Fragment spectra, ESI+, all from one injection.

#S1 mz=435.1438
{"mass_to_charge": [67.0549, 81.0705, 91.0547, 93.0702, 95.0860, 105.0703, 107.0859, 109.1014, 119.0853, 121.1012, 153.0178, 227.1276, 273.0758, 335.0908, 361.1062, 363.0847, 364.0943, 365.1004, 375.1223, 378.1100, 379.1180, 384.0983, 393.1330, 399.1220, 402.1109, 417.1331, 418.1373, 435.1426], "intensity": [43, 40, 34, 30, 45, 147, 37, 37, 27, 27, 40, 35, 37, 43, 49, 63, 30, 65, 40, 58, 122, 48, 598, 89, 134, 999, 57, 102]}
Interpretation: Ion C25H23O7+, likely [M+H]+ of C25H22O7; structure open. Estimated probability 0.73. Energy setting: 27.5.
Fragment ions: 435.1426: C25H23O7+ (precursor) | 417.1331: C25H21O6+ (H2O lost) | 402.1109: C24H18O6+• | 399.1220: C25H19O5+ (2 H2O lost) | 393.1330: C23H21O6+ (C2H2O lost) | 379.1180: C22H19O6+ (C3H4O lost) | 375.1223: C23H19O5+ (C2H4O2 lost) | 361.1062: C22H17O5+ (C3H6O2 lost) | 335.0908: C20H15O5+ | 153.0178: C7H5O4+ | 105.0703: C8H9+ | 95.0860: C7H11+ | 81.0705: C6H9+ | 67.0549: C5H7+

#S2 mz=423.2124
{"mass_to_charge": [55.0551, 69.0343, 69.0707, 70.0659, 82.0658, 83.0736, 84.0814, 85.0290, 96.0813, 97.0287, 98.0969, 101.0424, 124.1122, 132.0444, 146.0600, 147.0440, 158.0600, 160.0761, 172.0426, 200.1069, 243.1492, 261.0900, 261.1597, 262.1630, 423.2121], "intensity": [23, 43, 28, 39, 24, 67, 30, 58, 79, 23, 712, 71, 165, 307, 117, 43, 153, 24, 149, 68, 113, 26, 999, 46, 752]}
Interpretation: Ion C21H31N2O7+, likely [M+H]+ of C21H30N2O7; structure open. Estimated probability 0.71. Energy setting: 27.5.
Fragment ions: 423.2121: C21H31N2O7+ (precursor) | 261.1597: C15H21N2O2+ | 243.1492: C15H19N2O+ | 200.1069: C13H14NO+ | 158.0600: C10H8NO+ | 147.0440: C9H7O2+ | 146.0600: C9H8NO+ | 132.0444: C8H6NO+ | 124.1122: C8H14N+ | 98.0969: C6H12N+ | 96.0813: C6H10N+ | 85.0290: C4H5O2+ | 69.0343: C4H5O+

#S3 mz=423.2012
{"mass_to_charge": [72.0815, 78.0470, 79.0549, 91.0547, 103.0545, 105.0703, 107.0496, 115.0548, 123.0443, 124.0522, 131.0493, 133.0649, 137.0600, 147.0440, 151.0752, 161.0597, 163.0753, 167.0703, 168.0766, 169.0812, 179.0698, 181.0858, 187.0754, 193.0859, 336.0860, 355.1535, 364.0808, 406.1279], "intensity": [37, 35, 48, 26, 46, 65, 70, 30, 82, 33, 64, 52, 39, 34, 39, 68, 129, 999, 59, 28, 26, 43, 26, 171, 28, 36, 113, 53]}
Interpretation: [M+H]+ of C22H30O8; best candidate, uncertain: 5,5'-Dimethoxysecoisolariciresinol, COc1cc(CC(CO)C(CO)Cc2cc(OC)c(O)c(OC)c2)cc(OC)c1O. Likely class: Dibenzylbutane lignans. Estimated probability 0.54. Energy setting: 27.5.
Possible structures for C22H30O8 [M+H]+ (probability): 5,5'-Dimethoxysecoisolariciresinol, COc1cc(CC(CO)C(CO)Cc2cc(OC)c(O)c(OC)c2)cc(OC)c1O (0.54) | COc1cc(CC(O)C(O)CC(O)CCc2cc(OC)c(O)c(OC)c2)ccc1O (0.04) | none of these (0.42)
Fragment ions: 193.0859: C11H13O3+ | 181.0858: C10H13O3+ | 167.0703: C9H11O3+ | 163.0753: C10H11O2+ | 161.0597: C10H9O2+ | 133.0649: C9H9O+ | 131.0493: C9H7O+ | 123.0443: C7H7O2+ | 107.0496: C7H7O+ | 105.0703: C8H9+ | 103.0545: C8H7+ | 79.0549: C6H7+

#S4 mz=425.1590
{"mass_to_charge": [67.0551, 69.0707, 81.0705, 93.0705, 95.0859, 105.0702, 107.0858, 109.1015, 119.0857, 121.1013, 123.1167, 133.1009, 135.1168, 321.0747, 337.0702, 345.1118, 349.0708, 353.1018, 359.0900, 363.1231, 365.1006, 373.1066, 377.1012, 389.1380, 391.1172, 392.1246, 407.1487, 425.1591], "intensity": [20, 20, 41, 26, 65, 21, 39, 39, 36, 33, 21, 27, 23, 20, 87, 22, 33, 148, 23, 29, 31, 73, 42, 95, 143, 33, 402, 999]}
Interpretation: Ion C24H25O7+, likely [M+H]+ of C24H24O7; structure open. Estimated probability 0.71. Energy setting: 27.5.
Fragment ions: 425.1591: C24H25O7+ (precursor) | 407.1487: C24H23O6+ (H2O lost) | 391.1172: C23H19O6+ (CH6O lost) | 389.1380: C24H21O5+ (2 H2O lost) | 377.1012: C22H17O6+ (C2H8O lost) | 373.1066: C23H17O5+ (CH8O2 lost) | 363.1231: C22H19O5+ (C2H6O2 lost) | 353.1018: C20H17O6+ (C4H8O lost) | 345.1118: C22H17O4+ (C2H8O3 lost) | 337.0702: C19H13O6+ (C5H12O lost) | 135.1168: C10H15+ | 133.1009: C10H13+ | 123.1167: C9H15+ | 121.1013: C9H13+ | 119.0857: C9H11+ | 109.1015: C8H13+ | 107.0858: C8H11+ | 105.0702: C8H9+ | 95.0859: C7H11+ | 93.0705: C7H9+ | 81.0705: C6H9+ | 69.0707: C5H9+ | 67.0551: C5H7+

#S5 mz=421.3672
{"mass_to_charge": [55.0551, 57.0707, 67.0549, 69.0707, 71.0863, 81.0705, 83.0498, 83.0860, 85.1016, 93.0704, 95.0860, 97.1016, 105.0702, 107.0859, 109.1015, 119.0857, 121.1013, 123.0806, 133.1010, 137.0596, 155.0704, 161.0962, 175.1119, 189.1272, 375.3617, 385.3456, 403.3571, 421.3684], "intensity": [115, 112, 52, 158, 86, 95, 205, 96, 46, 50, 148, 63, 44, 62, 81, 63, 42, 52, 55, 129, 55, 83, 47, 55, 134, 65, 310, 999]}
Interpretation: Ion C27H49O3+, likely [M+H]+ of C27H48O3; structure open. Estimated probability 0.71. Energy setting: 27.5.
Fragment ions: 421.3684: C27H49O3+ (precursor) | 403.3571: C27H47O2+ (H2O lost) | 385.3456: C27H45O+ (2 H2O lost) | 375.3617: C26H47O+ (CH2O2 lost) | 189.1272: C13H17O+ | 175.1119: C12H15O+ | 161.0962: C11H13O+ | 155.0704: C8H11O3+ | 137.0596: C8H9O2+ | 133.1010: C10H13+ | 123.0806: C8H11O+ | 121.1013: C9H13+ | 119.0857: C9H11+ | 109.1015: C8H13+ | 107.0859: C8H11+ | 105.0702: C8H9+ | 97.1016: C7H13+ | 95.0860: C7H11+ | 93.0704: C7H9+ | 85.1016: C6H13+ | 83.0860: C6H11+ | 83.0498: C5H7O+ | 81.0705: C6H9+ | 71.0863: C5H11+ | 69.0707: C5H9+ | 67.0549: C5H7+ | 57.0707: C4H9+ | 55.0551: C4H7+

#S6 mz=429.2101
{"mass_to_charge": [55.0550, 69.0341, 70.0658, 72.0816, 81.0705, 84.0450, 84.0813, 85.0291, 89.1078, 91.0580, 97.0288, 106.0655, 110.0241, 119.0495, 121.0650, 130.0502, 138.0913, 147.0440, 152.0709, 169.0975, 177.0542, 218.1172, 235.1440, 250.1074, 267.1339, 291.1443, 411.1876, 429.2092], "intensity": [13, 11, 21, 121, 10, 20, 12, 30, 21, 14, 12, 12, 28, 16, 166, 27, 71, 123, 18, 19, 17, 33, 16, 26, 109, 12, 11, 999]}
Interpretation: Fragments with one fitting formula: 169.0975 C8H13N2O2+, 152.0709 C8H10NO2+, 138.0913 C8H12NO+, 130.0502 C5H8NO3+, 121.0650 C8H9O+, 110.0241 C5H4NO2+, 106.0655 C7H8N+, 97.0288 C5H5O2+, 89.1078 C4H13N2+, 85.0291 C4H5O2+, 84.0813 C5H10N+, 84.0450 C4H6NO+, 81.0705 C6H9+, 69.0341 C4H5O+. Energy setting: 27.5.

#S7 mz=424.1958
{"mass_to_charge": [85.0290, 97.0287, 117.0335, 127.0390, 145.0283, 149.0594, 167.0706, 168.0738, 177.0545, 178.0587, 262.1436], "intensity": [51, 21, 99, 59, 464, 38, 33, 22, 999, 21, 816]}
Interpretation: Ion formula probably C21H30NO8+. Estimated probability 0.51. Energy setting: 27.5.
Fragment ions: 262.1436: C15H20NO3+ | 177.0545: C10H9O3+ | 145.0283: C9H5O2+ | 127.0390: C6H7O3+ | 117.0335: C8H5O+ | 85.0290: C4H5O2+

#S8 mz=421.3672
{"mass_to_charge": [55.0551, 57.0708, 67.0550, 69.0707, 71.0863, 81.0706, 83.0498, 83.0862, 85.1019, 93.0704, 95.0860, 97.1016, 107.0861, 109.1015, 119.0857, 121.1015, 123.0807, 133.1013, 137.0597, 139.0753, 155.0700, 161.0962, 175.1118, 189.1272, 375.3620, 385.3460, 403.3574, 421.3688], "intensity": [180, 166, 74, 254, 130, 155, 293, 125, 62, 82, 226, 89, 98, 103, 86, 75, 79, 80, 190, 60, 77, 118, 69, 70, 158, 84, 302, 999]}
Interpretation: Ion C27H49O3+, likely [M+H]+ of C27H48O3; structure open. Estimated probability 0.71. Energy setting: 27.5.
Fragment ions: 421.3688: C27H49O3+ (precursor) | 403.3574: C27H47O2+ (H2O lost) | 385.3460: C27H45O+ (2 H2O lost) | 375.3620: C26H47O+ (CH2O2 lost) | 189.1272: C13H17O+ | 175.1118: C12H15O+ | 161.0962: C11H13O+ | 155.0700: C8H11O3+ | 139.0753: C8H11O2+ | 137.0597: C8H9O2+ | 133.1013: C10H13+ | 123.0807: C8H11O+ | 121.1015: C9H13+ | 119.0857: C9H11+ | 109.1015: C8H13+ | 107.0861: C8H11+ | 97.1016: C7H13+ | 95.0860: C7H11+ | 93.0704: C7H9+ | 85.1019: C6H13+ | 83.0862: C6H11+ | 83.0498: C5H7O+ | 81.0706: C6H9+ | 71.0863: C5H11+ | 69.0707: C5H9+ | 67.0550: C5H7+ | 57.0708: C4H9+ | 55.0551: C4H7+

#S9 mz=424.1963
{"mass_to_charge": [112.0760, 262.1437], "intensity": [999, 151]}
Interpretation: Ranked ion formulas (unconfirmed): C21H30NO8+ (score 0.72, explains 86%). Neutral losses: C6H10O5 to 262.1437. Fragments with one fitting formula: 112.0760 C6H10NO+. Energy setting: 27.5.

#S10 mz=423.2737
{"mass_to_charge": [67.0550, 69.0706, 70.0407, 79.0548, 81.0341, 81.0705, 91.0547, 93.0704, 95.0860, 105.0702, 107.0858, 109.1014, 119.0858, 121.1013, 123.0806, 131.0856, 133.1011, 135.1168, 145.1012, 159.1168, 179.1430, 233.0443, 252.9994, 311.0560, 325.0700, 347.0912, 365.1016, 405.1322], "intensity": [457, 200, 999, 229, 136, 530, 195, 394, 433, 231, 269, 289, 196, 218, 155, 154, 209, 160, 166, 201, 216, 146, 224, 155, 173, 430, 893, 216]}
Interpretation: Ion formula probably C24H39O6+. The call may need more than this one scan. Estimated probability 0.55. Energy setting: 27.5.
Fragment ions: 179.1430: C12H19O+ | 159.1168: C12H15+ | 145.1012: C11H13+ | 135.1168: C10H15+ | 133.1011: C10H13+ | 131.0856: C10H11+ | 123.0806: C8H11O+ | 121.1013: C9H13+ | 119.0858: C9H11+ | 109.1014: C8H13+ | 107.0858: C8H11+ | 105.0702: C8H9+ | 95.0860: C7H11+ | 93.0704: C7H9+ | 91.0547: C7H7+ | 81.0705: C6H9+ | 81.0341: C5H5O+ | 79.0548: C6H7+ | 69.0706: C5H9+ | 67.0550: C5H7+

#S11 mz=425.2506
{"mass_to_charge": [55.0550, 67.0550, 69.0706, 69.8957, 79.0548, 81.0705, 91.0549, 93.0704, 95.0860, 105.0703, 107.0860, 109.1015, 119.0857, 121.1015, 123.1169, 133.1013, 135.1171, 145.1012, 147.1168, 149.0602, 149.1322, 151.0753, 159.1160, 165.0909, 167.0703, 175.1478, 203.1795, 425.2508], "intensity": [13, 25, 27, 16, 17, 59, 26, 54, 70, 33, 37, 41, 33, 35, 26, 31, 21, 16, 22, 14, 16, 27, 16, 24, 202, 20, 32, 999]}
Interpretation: Ranked ion formulas (unconfirmed): C21H38NaO7+ (score 0.19, explains 92%). Fragments with one fitting formula: 149.1322 C11H17+, 147.1168 C11H15+, 145.1012 C11H13+, 135.1171 C10H15+, 133.1013 C10H13+, 123.1169 C9H15+, 121.1015 C9H13+, 119.0857 C9H11+, 109.1015 C8H13+, 107.0860 C8H11+, 105.0703 C8H9+, 95.0860 C7H11+, 93.0704 C7H9+, 91.0549 C7H7+, 81.0705 C6H9+, 79.0548 C6H7+. Energy setting: 27.5.

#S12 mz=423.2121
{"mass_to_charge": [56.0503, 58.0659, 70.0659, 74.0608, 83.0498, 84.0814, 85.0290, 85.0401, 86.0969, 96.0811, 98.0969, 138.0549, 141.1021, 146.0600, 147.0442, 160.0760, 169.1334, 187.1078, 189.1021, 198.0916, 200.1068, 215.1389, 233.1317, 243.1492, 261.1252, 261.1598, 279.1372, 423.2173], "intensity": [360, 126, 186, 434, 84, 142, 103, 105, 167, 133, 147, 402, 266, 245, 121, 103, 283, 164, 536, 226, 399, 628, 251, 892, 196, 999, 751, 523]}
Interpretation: Ranked ion formulas (unconfirmed): C21H31N2O7+ (score 0.37, explains 78%). Neutral losses: C6H10O5 to 261.1598, C6H12O6 to 243.1492. Fragments with one fitting formula: 169.1334 C9H17N2O+, 141.1021 C7H13N2O+, 138.0549 C7H8NO2+, 98.0969 C6H12N+, 96.0811 C6H10N+, 86.0969 C5H12N+, 85.0401 C3H5N2O+, 85.0290 C4H5O2+, 84.0814 C5H10N+, 83.0498 C5H7O+. Often a marker: 86.0969 (leucine or isoleucine immonium); isomers are possible. Energy setting: 27.5.

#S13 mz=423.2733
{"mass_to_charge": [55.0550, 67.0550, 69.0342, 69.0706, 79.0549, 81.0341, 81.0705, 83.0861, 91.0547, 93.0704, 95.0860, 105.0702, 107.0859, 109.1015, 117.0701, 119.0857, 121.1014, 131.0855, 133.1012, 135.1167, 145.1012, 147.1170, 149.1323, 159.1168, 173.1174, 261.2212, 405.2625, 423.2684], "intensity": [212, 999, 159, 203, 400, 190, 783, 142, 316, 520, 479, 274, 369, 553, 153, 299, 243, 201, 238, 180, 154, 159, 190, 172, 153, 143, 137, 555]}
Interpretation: Neutral losses: H2O to 405.2625, C6H10O5 to 261.2212. Fragments with one fitting formula: 173.1174 C9H17O3+, 159.1168 C12H15+, 149.1323 C11H17+, 147.1170 C11H15+, 145.1012 C11H13+, 135.1167 C10H15+, 133.1012 C10H13+, 131.0855 C10H11+, 121.1014 C9H13+, 119.0857 C9H11+, 117.0701 C9H9+, 109.1015 C8H13+, 107.0859 C8H11+, 105.0702 C8H9+, 95.0860 C7H11+, 93.0704 C7H9+, 91.0547 C7H7+, 83.0861 C6H11+, 81.0705 C6H9+, 81.0341 C5H5O+, 79.0549 C6H7+. Often a marker: 91.0547 (benzyl or tropylium); isomers are possible. Energy setting: 27.5.

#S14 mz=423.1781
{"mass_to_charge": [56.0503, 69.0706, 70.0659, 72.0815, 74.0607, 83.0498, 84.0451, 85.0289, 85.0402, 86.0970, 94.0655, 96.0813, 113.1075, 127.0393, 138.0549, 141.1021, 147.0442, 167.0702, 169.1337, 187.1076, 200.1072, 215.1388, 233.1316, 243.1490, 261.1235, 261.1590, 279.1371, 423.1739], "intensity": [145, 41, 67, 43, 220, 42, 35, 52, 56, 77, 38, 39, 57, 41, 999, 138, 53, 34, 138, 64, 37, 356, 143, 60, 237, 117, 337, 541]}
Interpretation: Fragments with one fitting formula: 169.1337 C9H17N2O+, 141.1021 C7H13N2O+, 138.0549 C7H8NO2+, 113.1075 C6H13N2+, 86.0970 C5H12N+, 85.0402 C3H5N2O+, 85.0289 C4H5O2+, 74.0607 C3H8NO+. Energy setting: 27.5.

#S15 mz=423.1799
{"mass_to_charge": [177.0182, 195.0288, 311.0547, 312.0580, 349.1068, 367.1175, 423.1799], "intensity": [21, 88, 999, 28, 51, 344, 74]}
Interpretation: [M+H]+ of C25H26O6; probably 8-prenylluteone, CC(C)=CCc1c(O)c(CC=C(C)C)c2occ(-c3ccc(O)cc3O)c(=O)c2c1O or a near isomer. Likely class: Isoflavonoids. Estimated probability 0.76. Energy setting: 27.5.
Possible structures for C25H26O6 [M+H]+ (probability): 8-prenylluteone, CC(C)=CCc1c(O)c(CC=C(C)C)c2occ(-c3ccc(O)cc3O)c(=O)c2c1O (0.27) | CC(C)=CCc1c(O)c(CC=C(C)C)c2occ(-c3ccc(O)c(O)c3)c(=O)c2c1O (0.04) | none of these (0.69)
Fragment ions: 423.1799: C25H27O6+ (precursor) | 367.1175: C21H19O6+ (C4H8 lost) | 349.1068: C21H17O5+ (C4H10O lost) | 311.0547: C17H11O6+ | 195.0288: C9H7O5+

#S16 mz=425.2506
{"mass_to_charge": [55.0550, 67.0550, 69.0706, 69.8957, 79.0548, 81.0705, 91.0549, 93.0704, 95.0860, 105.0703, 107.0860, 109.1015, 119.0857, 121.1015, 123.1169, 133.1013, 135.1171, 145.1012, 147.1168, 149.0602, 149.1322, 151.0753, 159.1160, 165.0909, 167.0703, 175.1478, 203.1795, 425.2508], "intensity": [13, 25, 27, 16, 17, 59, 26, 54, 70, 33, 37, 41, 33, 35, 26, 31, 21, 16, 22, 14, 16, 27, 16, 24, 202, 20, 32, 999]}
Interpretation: Ranked ion formulas (unconfirmed): C21H38NaO7+ (score 0.19, explains 92%). Fragments with one fitting formula: 149.1322 C11H17+, 147.1168 C11H15+, 145.1012 C11H13+, 135.1171 C10H15+, 133.1013 C10H13+, 123.1169 C9H15+, 121.1015 C9H13+, 119.0857 C9H11+, 109.1015 C8H13+, 107.0860 C8H11+, 105.0703 C8H9+, 95.0860 C7H11+, 93.0704 C7H9+, 91.0549 C7H7+, 81.0705 C6H9+, 79.0548 C6H7+. Energy setting: 27.5.

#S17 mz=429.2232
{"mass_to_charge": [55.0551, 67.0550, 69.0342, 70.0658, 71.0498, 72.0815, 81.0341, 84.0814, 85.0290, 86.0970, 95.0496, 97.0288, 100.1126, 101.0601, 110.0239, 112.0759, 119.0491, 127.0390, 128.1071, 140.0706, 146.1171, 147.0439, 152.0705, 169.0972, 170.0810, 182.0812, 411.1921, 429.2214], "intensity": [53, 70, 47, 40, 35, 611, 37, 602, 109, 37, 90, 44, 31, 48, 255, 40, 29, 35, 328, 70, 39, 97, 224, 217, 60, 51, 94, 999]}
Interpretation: Fragments with one fitting formula: 170.0810 C8H12NO3+, 169.0972 C8H13N2O2+, 152.0705 C8H10NO2+, 140.0706 C7H10NO2+, 128.1071 C7H14NO+, 127.0390 C6H7O3+, 112.0759 C6H10NO+, 110.0239 C5H4NO2+, 101.0601 C5H9O2+, 100.1126 C6H14N+, 97.0288 C5H5O2+, 95.0496 C6H7O+, 86.0970 C5H12N+, 85.0290 C4H5O2+, 84.0814 C5H10N+, 81.0341 C5H5O+, 71.0498 C4H7O+, 70.0658 C4H8N+. Often a marker: 84.0814 (lysine or pipecolate immonium); isomers are possible. Energy setting: 27.5.

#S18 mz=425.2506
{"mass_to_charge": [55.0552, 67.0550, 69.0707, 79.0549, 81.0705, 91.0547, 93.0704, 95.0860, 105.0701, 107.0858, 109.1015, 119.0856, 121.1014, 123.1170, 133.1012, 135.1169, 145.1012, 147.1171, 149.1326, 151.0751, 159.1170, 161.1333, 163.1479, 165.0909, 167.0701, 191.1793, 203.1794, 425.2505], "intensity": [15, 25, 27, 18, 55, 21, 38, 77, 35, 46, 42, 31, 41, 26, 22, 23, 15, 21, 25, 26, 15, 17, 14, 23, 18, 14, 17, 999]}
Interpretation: Fragments with one fitting formula: 163.1479 C12H19+, 159.1170 C12H15+, 149.1326 C11H17+, 147.1171 C11H15+, 145.1012 C11H13+, 135.1169 C10H15+, 133.1012 C10H13+, 123.1170 C9H15+, 121.1014 C9H13+, 119.0856 C9H11+, 109.1015 C8H13+, 107.0858 C8H11+, 105.0701 C8H9+, 95.0860 C7H11+, 93.0704 C7H9+, 91.0547 C7H7+, 81.0705 C6H9+, 79.0549 C6H7+. Often a marker: 91.0547 (benzyl or tropylium); isomers are possible. Energy setting: 27.5.

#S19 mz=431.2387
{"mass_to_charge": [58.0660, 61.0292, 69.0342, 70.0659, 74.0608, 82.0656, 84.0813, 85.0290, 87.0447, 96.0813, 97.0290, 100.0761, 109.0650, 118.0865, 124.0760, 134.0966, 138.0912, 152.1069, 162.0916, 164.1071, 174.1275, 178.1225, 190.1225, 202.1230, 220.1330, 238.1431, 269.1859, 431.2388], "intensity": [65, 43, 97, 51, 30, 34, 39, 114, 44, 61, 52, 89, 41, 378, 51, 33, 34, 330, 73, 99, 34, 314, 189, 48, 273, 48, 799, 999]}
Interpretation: Ranked ion formulas (unconfirmed): C20H35N2O8+ (score 0.42, explains 86%). Neutral losses: C6H10O5 to 269.1859. Fragments with one fitting formula: 164.1071 C10H14NO+, 152.1069 C9H14NO+, 124.0760 C7H10NO+, 118.0865 C5H12NO2+, 109.0650 C7H9O+, 100.0761 C5H10NO+, 97.0290 C5H5O2+, 96.0813 C6H10N+, 87.0447 C4H7O2+, 85.0290 C4H5O2+. Energy setting: 27.5.

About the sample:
Species named by the depositors: Ormosia hosiei
Mass spectrometer: Q Exactive
Project: Reference metabolome of Ormosia hosiei, several tissues, redundant spectra removed
